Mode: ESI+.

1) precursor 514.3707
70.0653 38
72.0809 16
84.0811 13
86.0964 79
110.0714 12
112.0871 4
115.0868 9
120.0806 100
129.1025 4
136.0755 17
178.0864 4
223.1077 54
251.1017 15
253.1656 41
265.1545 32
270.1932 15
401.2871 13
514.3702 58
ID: Fragments with one fitting formula: 136.0755 C8H10NO+, 120.0806 C8H10N+, 115.0868 C5H11N2O+, 110.0714 C5H8N3+, 86.0964 C5H12N+, 84.0811 C5H10N+, 72.0809 C4H10N+, 70.0653 C4H8N+. Observed at 3.0 min.

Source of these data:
Organism or sample type: Mus musculus
Mass spectrometer: Q Exactive
Preparation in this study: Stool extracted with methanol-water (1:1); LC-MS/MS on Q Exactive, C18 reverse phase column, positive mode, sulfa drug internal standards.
Latitude and longitude as deposited: 42.06 N, 87.67 W
Material: stool
Strain: C57BL/6N
Sleep: sleep deprivation
Treatment: MV
Time: necropsy
Method: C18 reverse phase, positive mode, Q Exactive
Extract: methanol-water (1:1)
Study: ONR Primary - Stool
